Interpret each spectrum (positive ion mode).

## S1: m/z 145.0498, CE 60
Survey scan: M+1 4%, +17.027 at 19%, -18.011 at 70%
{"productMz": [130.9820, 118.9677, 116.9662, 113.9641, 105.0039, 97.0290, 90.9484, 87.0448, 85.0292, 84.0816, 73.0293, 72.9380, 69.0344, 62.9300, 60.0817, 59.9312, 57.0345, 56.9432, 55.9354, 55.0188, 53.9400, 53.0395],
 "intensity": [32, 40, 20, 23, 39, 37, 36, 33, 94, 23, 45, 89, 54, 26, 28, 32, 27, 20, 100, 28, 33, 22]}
Precursor loses C2H4O2 to 85.0292. Small ions: 97.0290 C5H5O2+, 85.0292 C4H5O2+, 73.0293 C3H5O2+. RT = 94 s

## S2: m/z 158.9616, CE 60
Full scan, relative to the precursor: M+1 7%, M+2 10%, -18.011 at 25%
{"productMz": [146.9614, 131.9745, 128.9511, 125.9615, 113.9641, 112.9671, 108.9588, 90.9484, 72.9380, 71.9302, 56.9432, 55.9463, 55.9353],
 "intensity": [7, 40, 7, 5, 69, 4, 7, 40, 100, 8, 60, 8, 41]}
Likely inorganic or metal-containing ion. RT = 118 s

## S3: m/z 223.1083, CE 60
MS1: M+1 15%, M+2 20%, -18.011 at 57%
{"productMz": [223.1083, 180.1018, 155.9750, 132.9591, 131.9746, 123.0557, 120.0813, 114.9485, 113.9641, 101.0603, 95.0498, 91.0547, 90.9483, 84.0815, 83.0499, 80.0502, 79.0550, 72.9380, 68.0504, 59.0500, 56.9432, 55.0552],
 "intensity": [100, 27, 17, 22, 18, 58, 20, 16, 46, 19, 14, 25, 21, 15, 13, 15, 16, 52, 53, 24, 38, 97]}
Tentative composition C11H15N2O3+. Another ion of the same compound would help confirm this. RT = 183 s

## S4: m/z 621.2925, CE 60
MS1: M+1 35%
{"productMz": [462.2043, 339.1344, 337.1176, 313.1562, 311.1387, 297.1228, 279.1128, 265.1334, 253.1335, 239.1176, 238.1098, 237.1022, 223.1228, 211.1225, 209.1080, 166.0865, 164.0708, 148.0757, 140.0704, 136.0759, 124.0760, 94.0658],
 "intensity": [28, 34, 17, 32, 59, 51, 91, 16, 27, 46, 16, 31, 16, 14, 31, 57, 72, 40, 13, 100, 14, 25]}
Tentative composition C33H41N4O8+. RT = 217 s

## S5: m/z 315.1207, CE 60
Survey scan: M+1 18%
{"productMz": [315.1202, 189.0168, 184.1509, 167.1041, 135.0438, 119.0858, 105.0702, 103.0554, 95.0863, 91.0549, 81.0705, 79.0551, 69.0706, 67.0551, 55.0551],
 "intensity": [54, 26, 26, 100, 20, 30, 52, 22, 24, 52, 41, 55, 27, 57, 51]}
Small ions: 91.0549 C7H7+, 79.0551 C6H7+, 67.0551 C5H7+. RT = 288 s

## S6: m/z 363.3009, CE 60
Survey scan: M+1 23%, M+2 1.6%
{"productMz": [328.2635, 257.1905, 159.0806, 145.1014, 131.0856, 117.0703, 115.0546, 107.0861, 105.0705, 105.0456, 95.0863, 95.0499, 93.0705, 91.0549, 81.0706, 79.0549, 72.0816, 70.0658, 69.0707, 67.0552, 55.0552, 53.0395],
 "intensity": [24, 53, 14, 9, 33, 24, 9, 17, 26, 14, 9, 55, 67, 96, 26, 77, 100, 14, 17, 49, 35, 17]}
Tentative formulas, best first: C22H39N2O2+, score 0.88. The first would be C22H38N2O2 as [M+H]+. Under C22H39N2O2+: assigned ions: 91.0549 C7H7+, 79.0549 C6H7+, 72.0816 C4H10N+. RT = 301 s

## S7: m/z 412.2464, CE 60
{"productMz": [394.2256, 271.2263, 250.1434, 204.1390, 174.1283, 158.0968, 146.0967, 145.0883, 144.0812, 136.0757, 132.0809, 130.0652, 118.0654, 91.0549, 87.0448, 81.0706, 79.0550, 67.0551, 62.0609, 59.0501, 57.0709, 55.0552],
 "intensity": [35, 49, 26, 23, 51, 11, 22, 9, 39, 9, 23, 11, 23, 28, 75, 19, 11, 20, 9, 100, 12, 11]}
Tentative composition C18H39NO7P+. The call may need more than this one scan. The spectrum may be mixed. RT = 316 s

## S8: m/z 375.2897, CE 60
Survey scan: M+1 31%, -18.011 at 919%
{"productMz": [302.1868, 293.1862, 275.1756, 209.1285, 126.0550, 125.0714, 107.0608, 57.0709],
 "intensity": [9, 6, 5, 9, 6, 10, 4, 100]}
Tentative composition C24H39O3+. RT = 359 s.
Possible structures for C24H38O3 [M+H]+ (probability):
CC(C)(C)C(=O)OC1CCC2C3CCC4CC(=O)CCC4(C)C3CCC12C (0.07)
Androstanolone valerate, CCCCC(=O)OC1CCC2C3CCC4CC(=O)CCC4(C)C3CCC12C (0.04)
not listed (0.89)

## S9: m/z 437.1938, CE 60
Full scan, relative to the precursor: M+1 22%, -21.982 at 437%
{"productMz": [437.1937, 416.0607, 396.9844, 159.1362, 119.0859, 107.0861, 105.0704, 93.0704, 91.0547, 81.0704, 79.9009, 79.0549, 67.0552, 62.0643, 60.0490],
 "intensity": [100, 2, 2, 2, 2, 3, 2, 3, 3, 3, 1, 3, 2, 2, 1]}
The ion is C24H30NaO6+. This scan alone may not settle the call. RT = 370 s.
Possible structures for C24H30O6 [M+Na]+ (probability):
Eplerenone, COC(=O)C1CC2=CC(=O)CCC2(C)C23OC2CC2(C)C(CCC24CCC(=O)O4)C13 (0.39)
COC(=O)C1CC2=CC(=O)CCC2(C)C2C3OC3C3(C)C(CCC34CCC(=O)O4)C12 (0.03)
not listed (0.58)

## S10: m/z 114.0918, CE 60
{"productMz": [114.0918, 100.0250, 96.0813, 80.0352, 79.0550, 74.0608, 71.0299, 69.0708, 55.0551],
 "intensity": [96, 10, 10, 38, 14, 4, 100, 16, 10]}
The ion is C6H12NO+. Some main peaks are unassigned, so the spectrum may be mixed. The spectrum may be mixed. RT = 446 s

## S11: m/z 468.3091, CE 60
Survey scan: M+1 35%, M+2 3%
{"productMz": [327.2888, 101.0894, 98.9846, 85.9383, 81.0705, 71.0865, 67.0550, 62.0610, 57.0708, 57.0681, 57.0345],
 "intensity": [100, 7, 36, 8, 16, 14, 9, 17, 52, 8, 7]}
Main product ions: 98.9846 H4O4P+, 62.0610 C2H8NO+, 57.0708 C4H9+. The ion is C22H47NO7P+. Likely class: Glycerophospholipids. RT = 487 s

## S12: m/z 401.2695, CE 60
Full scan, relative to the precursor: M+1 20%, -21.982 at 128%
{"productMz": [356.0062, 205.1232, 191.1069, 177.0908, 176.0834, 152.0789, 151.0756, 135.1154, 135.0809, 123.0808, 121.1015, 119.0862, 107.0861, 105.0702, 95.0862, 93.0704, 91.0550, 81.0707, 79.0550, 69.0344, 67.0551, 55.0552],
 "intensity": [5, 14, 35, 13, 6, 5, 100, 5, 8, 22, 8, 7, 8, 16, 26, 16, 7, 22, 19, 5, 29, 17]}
Fragment formulas: 191.1069 C12H15O2+, 151.0756 C9H11O2+, 123.0808 C8H11O+, 95.0862 C7H11+, 81.0707 C6H9+, 67.0551 C5H7+. Likely formula C25H36O4 ([M+H]+, ion C25H37O4+). RT = 514 s.
Possible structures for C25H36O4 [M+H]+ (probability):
11'-carboxy-gamma-tocotrienol, CC(=CCCC1(C)CCc2cc(O)c(C)c(C)c2O1)CCC=C(C)CCC(=O)O (0.44)
not listed (0.56)

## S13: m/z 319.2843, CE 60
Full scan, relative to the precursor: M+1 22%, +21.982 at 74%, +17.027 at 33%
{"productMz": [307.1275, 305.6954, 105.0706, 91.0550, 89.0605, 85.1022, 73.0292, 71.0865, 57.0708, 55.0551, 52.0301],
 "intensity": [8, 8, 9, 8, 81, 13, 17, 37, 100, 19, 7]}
Assigned ions: 105.0706 C8H9+, 85.1022 C6H13+, 73.0292 C3H5O2+, 71.0865 C5H11+, 57.0708 C4H9+, 55.0551 C4H7+. Likely Triethylene Glycol Monododecyl Ether, CCCCCCCCCCCCOCCOCCOCCO or a close isomer (C18H38O4, [M+H]+). Likely class: Organooxygen compounds. RT = 583 s.
Possible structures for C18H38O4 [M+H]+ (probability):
Triethylene Glycol Monododecyl Ether, CCCCCCCCCCCCOCCOCCOCCO (0.73)
not listed (0.27)

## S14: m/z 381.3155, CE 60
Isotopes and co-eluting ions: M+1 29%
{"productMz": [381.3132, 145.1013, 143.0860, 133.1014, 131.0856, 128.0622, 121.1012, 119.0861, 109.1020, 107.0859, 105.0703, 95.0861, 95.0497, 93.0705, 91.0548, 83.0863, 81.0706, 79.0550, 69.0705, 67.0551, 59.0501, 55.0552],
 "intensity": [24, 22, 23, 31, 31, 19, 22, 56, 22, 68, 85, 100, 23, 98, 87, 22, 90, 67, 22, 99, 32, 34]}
The ion is C27H41O+. This scan alone may not settle the call. RT = 589 s.
Possible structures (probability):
C=C(C)C=CC=C(C)C1=CCC2C3CCC4CC(O)CCC4(C)C3CCC12C as [M+H]+ (0.16)
Secalciferol, C=C1CCC(O)CC1=CC=C1CCCC2(C)C1CCC2C(C)CCC(O)C(C)(C)O as [M+H-2H2O]+ (0.04)
not listed (0.80)

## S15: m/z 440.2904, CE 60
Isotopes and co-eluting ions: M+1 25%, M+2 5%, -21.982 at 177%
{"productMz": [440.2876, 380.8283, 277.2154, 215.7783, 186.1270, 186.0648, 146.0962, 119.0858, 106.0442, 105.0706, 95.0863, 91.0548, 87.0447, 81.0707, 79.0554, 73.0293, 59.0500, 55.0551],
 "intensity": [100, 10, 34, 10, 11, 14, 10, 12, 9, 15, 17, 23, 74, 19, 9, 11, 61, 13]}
Small ions: 91.0548 C7H7+, 87.0447 C4H7O2+, 81.0707 C6H9+. RT = 611 s

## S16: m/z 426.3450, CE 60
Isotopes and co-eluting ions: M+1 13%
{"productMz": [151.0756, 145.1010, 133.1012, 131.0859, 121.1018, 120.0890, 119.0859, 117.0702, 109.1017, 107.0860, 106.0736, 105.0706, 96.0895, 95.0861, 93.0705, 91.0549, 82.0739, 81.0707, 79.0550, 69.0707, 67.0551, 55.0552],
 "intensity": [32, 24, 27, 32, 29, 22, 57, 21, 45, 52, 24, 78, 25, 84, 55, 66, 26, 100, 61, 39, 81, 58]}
The ion is C29H45O2+. The selected precursor is its M+1 isotope peak. RT = 624 s

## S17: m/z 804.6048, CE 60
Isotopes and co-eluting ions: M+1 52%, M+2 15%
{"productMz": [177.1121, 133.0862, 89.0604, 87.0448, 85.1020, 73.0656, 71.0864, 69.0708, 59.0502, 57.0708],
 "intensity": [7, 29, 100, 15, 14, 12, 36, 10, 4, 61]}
Assigned ions: 133.0862 C6H13O3+, 89.0604 C4H9O2+, 71.0864 C5H11+, 57.0708 C4H9+. [M+NH4]+ of C40H82O14; a weak lead is CCCCCCCCCCCCCCOCCOCCOCCOCCOCCOCCOCCOCCOCCOCCOCCOCCOCCO or something close to it. Likely class: Organooxygen compounds. RT = 648 s.
Possible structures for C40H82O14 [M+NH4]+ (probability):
CCCCCCCCCCCCCCOCCOCCOCCOCCOCCOCCOCCOCCOCCOCCOCCOCCOCCO (0.51)
not listed (0.49)

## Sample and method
Organism: Rattus norvegicus
Acquired on: Thermo Q Exactive Orbitrap
Treatment: normal saline (control)
Health: healthy control
Material: feces
Sample: chromatography: Reversed phase; ACQUITY UPLC HSS T3 (100 x 2.1mm, 1.8um); duration: 2 weeks; sample source: normal saline
Dataset: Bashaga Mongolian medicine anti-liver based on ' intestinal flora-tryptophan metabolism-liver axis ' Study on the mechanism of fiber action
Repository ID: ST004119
